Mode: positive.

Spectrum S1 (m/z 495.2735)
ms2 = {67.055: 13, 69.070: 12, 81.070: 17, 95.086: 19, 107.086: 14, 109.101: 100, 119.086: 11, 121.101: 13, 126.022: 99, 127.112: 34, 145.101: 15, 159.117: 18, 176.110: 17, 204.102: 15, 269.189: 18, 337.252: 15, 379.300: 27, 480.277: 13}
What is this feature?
Tentative composition C22H43N2O8S+. The call may need more than this one scan. RT 3.7 min.
Candidates for C22H42N2O8S [M+H]+, with the chance of each: C[N+](C)(C)CC(CC(=O)[O-])OC(=O)CCCCCCCCCCCC(=O)NCCS(=O)(=O)O (in silico): 10%; none of these: 90%
Peak formulas, by exact mass: 379.300 C19H43N2O3S+; 337.252 C16H37N2O3S+; 269.189 C19H25O+; 204.102 C12H14NO2+; 176.110 C8H18NOS+; 159.117 C12H15+; 145.101 C11H13+; 127.112 C8H15O+; 126.022 C2H8NO3S+; 121.101 C9H13+; 119.086 C9H11+; 109.101 C8H13+; 107.086 C8H11+; 95.086 C7H11+; 81.070 C6H9+; 69.070 C5H9+; 67.055 C5H7+

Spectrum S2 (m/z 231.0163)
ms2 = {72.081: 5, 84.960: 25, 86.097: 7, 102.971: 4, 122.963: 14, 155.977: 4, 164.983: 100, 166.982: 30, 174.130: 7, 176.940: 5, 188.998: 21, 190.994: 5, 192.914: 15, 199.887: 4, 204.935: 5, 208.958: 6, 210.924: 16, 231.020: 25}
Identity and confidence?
Likely inorganic or metal-containing ion. RT 9.0 min.

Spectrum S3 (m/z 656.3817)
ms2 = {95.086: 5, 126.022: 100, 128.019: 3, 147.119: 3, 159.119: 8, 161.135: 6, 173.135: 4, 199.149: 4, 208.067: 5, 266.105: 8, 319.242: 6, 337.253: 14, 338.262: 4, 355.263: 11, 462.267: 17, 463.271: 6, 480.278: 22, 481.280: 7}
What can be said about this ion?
C34H58NO9S+; most likely C34H57NO9S as [M+H]+. No structure assigned. Class: Steroids and steroid derivatives. RT 4.3 min.
Peak formulas, by exact mass: 480.278 C26H42NO5S+; 355.263 C24H35O2+; 337.253 C24H33O+; 319.242 C24H31+; 266.105 C10H20NO5S+; 199.149 C15H19+; 126.022 C2H8NO3S+; 95.086 C7H11+

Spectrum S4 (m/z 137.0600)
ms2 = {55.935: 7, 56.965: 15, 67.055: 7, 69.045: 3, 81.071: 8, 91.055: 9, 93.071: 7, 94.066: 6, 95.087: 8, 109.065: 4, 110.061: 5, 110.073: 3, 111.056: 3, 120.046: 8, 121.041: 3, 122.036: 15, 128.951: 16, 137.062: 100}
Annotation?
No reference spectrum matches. No confident formula. Precursor loses CO to 109.065, CO2 to 93.071, CH2O2 to 91.055. By mass alone: 93.071 C7H9+, 91.055 C7H7+, 81.071 C6H9+, 69.045 C3H5N2+, 67.055 C5H7+. RT 3.8 min.

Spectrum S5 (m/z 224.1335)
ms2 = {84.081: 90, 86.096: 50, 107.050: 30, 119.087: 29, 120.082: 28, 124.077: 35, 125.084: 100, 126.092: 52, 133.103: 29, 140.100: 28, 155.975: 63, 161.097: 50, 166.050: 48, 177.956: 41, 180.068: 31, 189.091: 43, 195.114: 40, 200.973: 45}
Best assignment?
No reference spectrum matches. No confident formula. RT 2.3 min.

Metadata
Sample origin: Mus musculus
Mass spectrometer: Q-Exactive
Preparation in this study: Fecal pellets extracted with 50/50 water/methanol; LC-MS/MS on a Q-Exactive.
Extract: 50/50 water/methanol
Material: feces
Time: collection 10
Treatment: intermittent hypoxia (IHH)
Setting: In chamber
Genotype: LDLR knockout
Dose: 8 weeks
Cage: 2
Latitude and longitude as deposited: 32.84 N, 117.26 W
Medium: high-fat diet
Dataset: Mouse Fecal Metabolites
MassIVE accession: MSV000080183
